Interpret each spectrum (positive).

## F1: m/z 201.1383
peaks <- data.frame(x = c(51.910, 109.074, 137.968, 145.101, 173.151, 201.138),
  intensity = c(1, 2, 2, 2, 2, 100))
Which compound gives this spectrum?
Ion C13H17N2+, likely [M+H]+ of C13H16N2; structure open. RT 464 s.

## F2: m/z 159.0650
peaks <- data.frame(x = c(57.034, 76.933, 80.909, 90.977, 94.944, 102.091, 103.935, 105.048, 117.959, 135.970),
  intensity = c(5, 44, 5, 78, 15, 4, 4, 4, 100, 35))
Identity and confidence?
Reads as inorganic or metal-containing ion. Estimated probability 0.80. RT 464 s.

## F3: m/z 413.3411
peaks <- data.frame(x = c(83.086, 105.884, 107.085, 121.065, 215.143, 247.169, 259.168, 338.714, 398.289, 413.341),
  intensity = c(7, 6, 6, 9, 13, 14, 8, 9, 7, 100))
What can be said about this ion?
Best ion formula, uncertain: C28H45O2+. Estimated probability 0.80. RT 466 s.
Peak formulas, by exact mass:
  83.086 C6H11+
  107.085 C8H11+
  121.065 C8H9O+
  215.143 C15H19O+ (C13H26O lost)
  247.169 C16H23O2+ (C12H22 lost)
  413.341 C28H45O2+ (precursor)
Possible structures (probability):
  Calicoferol C, C=C(CCC(C)C1CCC2C(CCc3cc(O)ccc3C)C(O)CCC12C)C(C)C as [M+H]+ 9%
  Cc1ccc(O)cc1CCC1(O)C(O)CCC2(C)C(C(C)CCC(C)C(C)C)CCC21 as [M+H-H2O]+ 5%
  other 86%

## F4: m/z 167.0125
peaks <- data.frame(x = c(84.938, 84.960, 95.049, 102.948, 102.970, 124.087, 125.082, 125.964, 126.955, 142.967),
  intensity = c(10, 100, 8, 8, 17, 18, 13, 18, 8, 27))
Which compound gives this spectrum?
Reads as inorganic or metal-containing ion. Estimated probability 0.80. RT 467 s.

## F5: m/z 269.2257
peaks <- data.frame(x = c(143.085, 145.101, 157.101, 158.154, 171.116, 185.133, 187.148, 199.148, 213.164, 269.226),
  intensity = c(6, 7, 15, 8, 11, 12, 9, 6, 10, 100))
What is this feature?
Best ion formula, uncertain: C20H29+. Estimated probability 0.79. RT 469 s.
Peak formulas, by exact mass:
  143.085 C11H11+ (C9H18 lost)
  145.101 C11H13+ (C9H16 lost)
  157.101 C12H13+ (C8H16 lost)
  171.116 C13H15+ (C7H14 lost)
  185.133 C14H17+ (C6H12 lost)
  187.148 C14H19+ (C6H10 lost)
  199.148 C15H19+ (C5H10 lost)
  213.164 C16H21+ (C4H8 lost)
  269.226 C20H29+ (precursor)

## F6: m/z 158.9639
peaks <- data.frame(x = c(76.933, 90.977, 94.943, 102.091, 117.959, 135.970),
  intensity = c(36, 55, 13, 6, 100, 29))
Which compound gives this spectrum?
Reads as inorganic or metal-containing ion. Estimated probability 0.80. RT 471 s.

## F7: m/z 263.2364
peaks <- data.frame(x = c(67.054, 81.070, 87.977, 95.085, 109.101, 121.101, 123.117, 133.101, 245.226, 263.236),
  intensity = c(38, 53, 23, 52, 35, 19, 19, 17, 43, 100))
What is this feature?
Ion formula C18H31O+; adduct and structure open. Likely class: Fatty Acyls. Estimated probability 1.00. RT 472 s.
Peak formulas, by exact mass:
  67.054 C5H7+ (C13H24O lost)
  81.070 C6H9+ (C12H22O lost)
  95.085 C7H11+ (C11H20O lost)
  109.101 C8H13+ (C10H18O lost)
  121.101 C9H13+ (C9H18O lost)
  123.117 C9H15+ (C9H16O lost)
  133.101 C10H13+ (C8H18O lost)
  245.226 C18H29+ (H2O lost)
  263.236 C18H31O+ (precursor)

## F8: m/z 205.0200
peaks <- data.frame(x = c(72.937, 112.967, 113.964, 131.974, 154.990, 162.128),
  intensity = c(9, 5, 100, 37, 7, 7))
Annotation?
Reads as inorganic or metal-containing ion. Estimated probability 0.80. RT 479 s.

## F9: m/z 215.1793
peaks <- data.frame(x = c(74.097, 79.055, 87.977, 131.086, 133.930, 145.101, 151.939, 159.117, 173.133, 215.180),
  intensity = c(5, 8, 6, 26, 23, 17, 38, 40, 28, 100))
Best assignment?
Ion formula C16H23+; adduct and structure open. A better scan would help confirm this. Estimated probability 0.98. RT 482 s.
Peak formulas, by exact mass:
  79.055 C6H7+ (C10H16 lost)
  131.086 C10H11+ (C6H12 lost)
  145.101 C11H13+ (C5H10 lost)
  159.117 C12H15+ (C4H8 lost)
  173.133 C13H17+ (C3H6 lost)
  215.180 C16H23+ (precursor)

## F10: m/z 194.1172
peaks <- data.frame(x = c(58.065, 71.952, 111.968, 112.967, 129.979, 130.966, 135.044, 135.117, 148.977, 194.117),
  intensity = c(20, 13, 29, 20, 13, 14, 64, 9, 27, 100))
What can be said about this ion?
Ion C11H16NO2+, likely [M]+ of C11H16NO2; structure open. RT 483 s.

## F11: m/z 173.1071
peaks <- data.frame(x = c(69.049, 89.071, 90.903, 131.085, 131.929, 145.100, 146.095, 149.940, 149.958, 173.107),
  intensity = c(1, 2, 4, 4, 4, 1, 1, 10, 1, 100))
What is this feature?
Reads as inorganic or metal-containing ion. A better scan would help confirm this. Estimated probability 0.78. RT 484 s.

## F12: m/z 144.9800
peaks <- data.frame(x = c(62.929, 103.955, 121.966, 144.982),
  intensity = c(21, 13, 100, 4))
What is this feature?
Reads as inorganic or metal-containing ion. A better scan would help confirm this. Estimated probability 0.78. RT 484 s.

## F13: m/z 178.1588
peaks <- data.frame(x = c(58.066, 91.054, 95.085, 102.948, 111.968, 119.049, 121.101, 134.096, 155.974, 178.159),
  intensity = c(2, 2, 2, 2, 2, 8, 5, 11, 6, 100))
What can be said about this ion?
Best ion formula, uncertain: C12H20N+. Estimated probability 0.60. RT 485 s.
Peak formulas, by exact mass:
  58.066 C3H8N+ (C9H12 lost)
  91.054 C7H7+ (C5H13N lost)
  95.085 C7H11+ (C5H9N lost)
  121.101 C9H13+ (C3H7N lost)
  134.096 C9H12N+ (C3H8 lost)
  178.159 C12H20N+ (precursor)

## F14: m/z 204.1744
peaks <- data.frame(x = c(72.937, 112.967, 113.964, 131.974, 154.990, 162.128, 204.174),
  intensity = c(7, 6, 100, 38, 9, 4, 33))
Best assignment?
Best ion formula, uncertain: C14H22N+. This ion alone may not settle the call. Much of the strong signal is not assigned to this ion. RT 487 s.

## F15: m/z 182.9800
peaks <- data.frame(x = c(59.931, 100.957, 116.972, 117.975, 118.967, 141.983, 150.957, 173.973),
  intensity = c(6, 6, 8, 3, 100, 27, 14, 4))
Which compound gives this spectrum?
Reads as inorganic or metal-containing ion. Estimated probability 0.80. RT 489 s.

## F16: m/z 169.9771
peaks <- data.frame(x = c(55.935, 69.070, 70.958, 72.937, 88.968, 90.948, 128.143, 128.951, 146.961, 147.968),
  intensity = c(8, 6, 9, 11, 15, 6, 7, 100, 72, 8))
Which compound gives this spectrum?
Reads as inorganic or metal-containing ion. Estimated probability 0.80. RT 490 s.

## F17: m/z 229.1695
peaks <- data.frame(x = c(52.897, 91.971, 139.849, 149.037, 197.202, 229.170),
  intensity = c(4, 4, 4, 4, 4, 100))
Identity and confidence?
Best ion formula, uncertain: C15H21N2+. A better scan would help confirm this. RT 494 s.

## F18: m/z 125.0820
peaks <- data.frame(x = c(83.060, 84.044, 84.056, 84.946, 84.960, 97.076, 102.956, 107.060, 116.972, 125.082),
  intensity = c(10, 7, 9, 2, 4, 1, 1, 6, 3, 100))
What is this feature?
Fragments with one fitting formula: 97.076 C5H9N2+, 84.056 C3H6N3+, 84.044 C4H6NO+, 83.060 C4H7N2+. Commonly read as 84.044 (glutamate or glutamine fragment), though other structures fit. Formula: undetermined. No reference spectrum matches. RT 499 s.

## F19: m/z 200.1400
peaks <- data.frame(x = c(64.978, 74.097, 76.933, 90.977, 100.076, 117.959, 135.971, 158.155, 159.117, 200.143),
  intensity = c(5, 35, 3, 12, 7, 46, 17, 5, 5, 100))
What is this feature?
Fragments with one fitting formula: 100.076 C5H10NO+, 74.097 C4H12N+. Formula: undetermined. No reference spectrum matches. RT 501 s.

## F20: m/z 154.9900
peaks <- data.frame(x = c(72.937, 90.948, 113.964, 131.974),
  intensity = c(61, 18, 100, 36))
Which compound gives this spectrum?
Reads as inorganic or metal-containing ion. Estimated probability 0.80. RT 502 s.

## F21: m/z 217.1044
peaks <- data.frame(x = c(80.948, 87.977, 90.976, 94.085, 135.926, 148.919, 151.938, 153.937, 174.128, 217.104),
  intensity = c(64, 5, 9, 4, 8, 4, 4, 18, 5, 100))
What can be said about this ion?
Reads as inorganic or metal-containing ion. Estimated probability 0.80. RT 503 s.

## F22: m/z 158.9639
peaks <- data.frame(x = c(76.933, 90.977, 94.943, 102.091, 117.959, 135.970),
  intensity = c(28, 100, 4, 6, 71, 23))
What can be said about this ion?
Reads as inorganic or metal-containing ion. Estimated probability 0.80. RT 504 s.

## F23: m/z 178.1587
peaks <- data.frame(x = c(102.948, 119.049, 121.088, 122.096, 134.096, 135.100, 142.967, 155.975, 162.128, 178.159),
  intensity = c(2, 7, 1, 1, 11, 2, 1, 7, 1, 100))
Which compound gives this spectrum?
Best ion formula, uncertain: C12H20N+. RT 506 s.

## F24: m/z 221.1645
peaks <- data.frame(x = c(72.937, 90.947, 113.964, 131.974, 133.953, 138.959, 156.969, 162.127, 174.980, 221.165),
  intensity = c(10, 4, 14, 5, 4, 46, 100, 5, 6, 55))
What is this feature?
Reads as inorganic or metal-containing ion. Estimated probability 0.80. RT 506 s.

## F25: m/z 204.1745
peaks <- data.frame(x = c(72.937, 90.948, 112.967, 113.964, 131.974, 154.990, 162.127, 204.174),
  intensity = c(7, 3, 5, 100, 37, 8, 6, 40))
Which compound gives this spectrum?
Ion formula C14H22N+; adduct and structure open. This ion alone may not settle the call. Much of the strong signal is not assigned to this ion. RT 508 s.

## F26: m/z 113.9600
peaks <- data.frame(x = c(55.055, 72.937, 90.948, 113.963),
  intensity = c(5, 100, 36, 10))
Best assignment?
Reads as inorganic or metal-containing ion. Estimated probability 0.80. RT 508 s.

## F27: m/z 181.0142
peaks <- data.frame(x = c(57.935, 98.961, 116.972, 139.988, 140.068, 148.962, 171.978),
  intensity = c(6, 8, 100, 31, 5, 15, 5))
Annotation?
Reads as inorganic or metal-containing ion. Estimated probability 0.80. RT 510 s.

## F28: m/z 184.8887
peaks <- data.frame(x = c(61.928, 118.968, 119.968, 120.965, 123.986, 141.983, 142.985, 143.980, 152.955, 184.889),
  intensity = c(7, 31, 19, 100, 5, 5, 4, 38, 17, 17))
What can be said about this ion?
Reads as inorganic or metal-containing ion. Estimated probability 0.80. RT 510 s.

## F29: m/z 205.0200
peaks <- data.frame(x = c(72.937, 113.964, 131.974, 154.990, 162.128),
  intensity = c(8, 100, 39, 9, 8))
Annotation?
Reads as inorganic or metal-containing ion. Estimated probability 0.80. RT 512 s.

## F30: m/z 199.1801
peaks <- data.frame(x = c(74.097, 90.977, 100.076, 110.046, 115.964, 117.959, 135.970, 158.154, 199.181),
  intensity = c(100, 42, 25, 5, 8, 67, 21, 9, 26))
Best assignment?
Best ion formula, uncertain: C11H23N2O+. RT 512 s.

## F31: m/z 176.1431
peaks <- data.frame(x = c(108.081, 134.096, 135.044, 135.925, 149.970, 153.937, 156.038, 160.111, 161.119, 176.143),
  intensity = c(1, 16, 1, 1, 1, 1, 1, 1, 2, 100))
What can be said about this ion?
Ion formula C12H18N+; adduct and structure open. A better scan would help confirm this. Estimated probability 0.97. RT 512 s.
Peak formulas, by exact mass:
  108.081 C7H10N+ (C5H8 lost)
  134.096 C9H12N+ (C3H6 lost)
  160.111 C11H14N+ (CH4 lost)
  176.143 C12H18N+ (precursor)

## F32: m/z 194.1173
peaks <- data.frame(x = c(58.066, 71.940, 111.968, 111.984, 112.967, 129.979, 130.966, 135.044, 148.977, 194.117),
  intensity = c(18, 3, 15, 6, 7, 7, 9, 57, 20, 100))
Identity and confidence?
Ion C11H16NO2+, likely [M]+ of C11H16NO2; structure open. Estimated probability 0.74. RT 514 s.
Peak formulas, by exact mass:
  58.066 C3H8N+ (C8H8O2 lost)
  135.044 C8H7O2+ (C3H9N lost)
  194.117 C11H16NO2+ (precursor)
Possible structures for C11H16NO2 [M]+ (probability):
  (4-carboxyphenyl)methyl-trimethylazanium, C[N+](C)(C)Cc1ccc(C(=O)O)cc1 53%
  other 47%

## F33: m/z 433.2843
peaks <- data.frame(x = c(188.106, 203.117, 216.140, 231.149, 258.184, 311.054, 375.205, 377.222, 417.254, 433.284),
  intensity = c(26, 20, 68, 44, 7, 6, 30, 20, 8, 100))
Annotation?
Ion formula C28H37N2O2+; adduct and structure open. Likely class: Quinolines and derivatives. Estimated probability 0.99. RT 515 s.
Peak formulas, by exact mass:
  188.106 C12H14NO+
  203.117 C12H15N2O+
  231.149 C14H19N2O+
  375.205 C24H27N2O2+ (C4H10 lost)
  377.222 C24H29N2O2+ (C4H8 lost)
  417.254 C27H33N2O2+ (CH4 lost)
  433.284 C28H37N2O2+ (precursor)

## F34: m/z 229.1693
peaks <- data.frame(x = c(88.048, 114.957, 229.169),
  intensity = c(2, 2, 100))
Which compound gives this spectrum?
Best ion formula, uncertain: C15H21N2+. A better scan would help confirm this. RT 516 s.

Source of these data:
Source: Rattus
MS platform: Q Exactive
Study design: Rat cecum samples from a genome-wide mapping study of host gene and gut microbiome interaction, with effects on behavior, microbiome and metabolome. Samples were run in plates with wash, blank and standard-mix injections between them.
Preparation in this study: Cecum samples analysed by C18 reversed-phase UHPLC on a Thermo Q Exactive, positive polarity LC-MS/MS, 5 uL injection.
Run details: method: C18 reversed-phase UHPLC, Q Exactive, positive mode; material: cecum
Study: SEED - Rat Cecum
